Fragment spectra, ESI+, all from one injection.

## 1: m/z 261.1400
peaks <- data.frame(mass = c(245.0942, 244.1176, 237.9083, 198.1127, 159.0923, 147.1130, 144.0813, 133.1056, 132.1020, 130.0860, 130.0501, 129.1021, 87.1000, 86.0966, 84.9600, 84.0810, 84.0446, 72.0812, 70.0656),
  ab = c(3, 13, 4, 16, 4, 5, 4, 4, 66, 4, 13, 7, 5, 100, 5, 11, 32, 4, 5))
Low-mass fragments fit 147.1130 C6H15N2O2+, 86.0966 C5H12N+, 84.0810 C5H10N+, 84.0446 C4H6NO+, 70.0656 C4H8N+. Commonly read as 86.0966 (leucine or isoleucine immonium), 84.0446 (glutamate or glutamine fragment), though other structures fit. No confident formula. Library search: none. It comes off at 1.2 min.

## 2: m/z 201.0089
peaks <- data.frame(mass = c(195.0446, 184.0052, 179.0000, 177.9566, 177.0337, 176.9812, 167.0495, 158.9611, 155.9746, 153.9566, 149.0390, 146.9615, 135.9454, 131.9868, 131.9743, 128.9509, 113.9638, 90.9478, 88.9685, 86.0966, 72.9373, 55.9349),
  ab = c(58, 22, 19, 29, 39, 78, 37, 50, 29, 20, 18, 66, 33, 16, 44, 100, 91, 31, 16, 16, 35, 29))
Reads as inorganic or metal-containing ion. It comes off at 1.2 min.

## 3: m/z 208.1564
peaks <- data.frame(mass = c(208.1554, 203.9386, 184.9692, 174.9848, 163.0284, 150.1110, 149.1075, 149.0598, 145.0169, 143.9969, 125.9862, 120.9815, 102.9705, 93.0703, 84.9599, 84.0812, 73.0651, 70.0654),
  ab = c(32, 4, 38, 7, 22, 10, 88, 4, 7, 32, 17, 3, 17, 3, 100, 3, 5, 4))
Best ion formula, uncertain: C10H18N5+. The call may need more than this one scan. Some main peaks are unassigned, so the spectrum may be mixed. It comes off at 1.2 min.

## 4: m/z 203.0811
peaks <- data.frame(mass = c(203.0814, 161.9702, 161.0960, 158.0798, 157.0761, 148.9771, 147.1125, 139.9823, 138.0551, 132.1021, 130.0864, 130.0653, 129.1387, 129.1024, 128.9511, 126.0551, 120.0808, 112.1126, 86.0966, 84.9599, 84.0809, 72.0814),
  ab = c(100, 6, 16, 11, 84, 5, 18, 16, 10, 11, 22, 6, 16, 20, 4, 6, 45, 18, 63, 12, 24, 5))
Mass differences fit CH2O2 to 157.0761. Ion C11H11N2O2+, likely [M+H]+ of C11H10N2O2; structure open. It comes off at 1.1 min.

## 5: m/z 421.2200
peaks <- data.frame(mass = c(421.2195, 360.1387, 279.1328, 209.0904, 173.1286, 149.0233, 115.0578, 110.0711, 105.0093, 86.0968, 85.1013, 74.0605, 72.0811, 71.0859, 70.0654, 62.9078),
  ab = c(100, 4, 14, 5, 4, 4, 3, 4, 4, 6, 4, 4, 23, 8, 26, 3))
Low-mass fragments fit 110.0711 C5H8N3+, 86.0968 C5H12N+, 72.0811 C4H10N+, 71.0859 C5H11+, 70.0654 C4H8N+. Commonly read as 110.0711 (histidine immonium), 86.0968 (leucine or isoleucine immonium), 70.0654 (proline immonium), though other structures fit. Candidate ion formulas, none certain: C19H29N6O5+ 0.10. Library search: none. It comes off at 1.2 min.

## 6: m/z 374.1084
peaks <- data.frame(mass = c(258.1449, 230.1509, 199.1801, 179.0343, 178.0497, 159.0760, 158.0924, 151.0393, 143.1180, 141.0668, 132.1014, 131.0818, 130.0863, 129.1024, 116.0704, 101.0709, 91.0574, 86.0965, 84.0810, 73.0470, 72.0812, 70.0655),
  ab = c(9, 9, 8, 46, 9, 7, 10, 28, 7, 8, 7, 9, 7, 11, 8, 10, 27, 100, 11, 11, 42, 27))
Low-mass fragments fit 101.0709 C4H9N2O+, 86.0965 C5H12N+, 84.0810 C5H10N+, 72.0812 C4H10N+, 70.0655 C4H8N+. Commonly read as 86.0965 (leucine or isoleucine immonium), 70.0655 (proline immonium), though other structures fit. Candidate ion formulas, none certain: C12H22N3NaO7P+ 0.11. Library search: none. It comes off at 1.2 min.

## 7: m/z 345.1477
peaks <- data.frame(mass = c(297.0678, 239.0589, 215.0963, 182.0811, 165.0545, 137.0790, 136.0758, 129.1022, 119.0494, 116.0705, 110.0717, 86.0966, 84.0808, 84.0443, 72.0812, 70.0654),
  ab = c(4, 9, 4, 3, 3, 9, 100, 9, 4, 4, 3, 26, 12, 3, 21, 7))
Low-mass fragments fit 86.0966 C5H12N+, 84.0808 C5H10N+, 72.0812 C4H10N+, 70.0654 C4H8N+. Commonly read as 86.0966 (leucine or isoleucine immonium), though other structures fit. No confident formula. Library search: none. It comes off at 1.2 min.

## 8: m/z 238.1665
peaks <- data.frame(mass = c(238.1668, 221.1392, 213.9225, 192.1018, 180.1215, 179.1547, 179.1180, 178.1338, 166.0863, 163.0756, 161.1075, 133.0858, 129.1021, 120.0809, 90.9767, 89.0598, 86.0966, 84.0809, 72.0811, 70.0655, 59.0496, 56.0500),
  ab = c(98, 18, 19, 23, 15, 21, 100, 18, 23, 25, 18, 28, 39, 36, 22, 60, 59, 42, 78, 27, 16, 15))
Mass differences fit NH3 to 221.1392. Low-mass fragments fit 161.1075 C10H13N2+, 89.0598 C4H9O2+, 86.0966 C5H12N+, 72.0811 C4H10N+, 59.0496 C3H7O+. Commonly read as 89.0598 (polyethylene glycol unit), 86.0966 (leucine or isoleucine immonium), though other structures fit. No confident formula. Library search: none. It comes off at 1.2 min.

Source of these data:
Species: Rattus norvegicus
Mass spectrometer: Q Exactive
Material: feces
Dataset: ONR RatStudy
Keywords: Sleep Deprivation
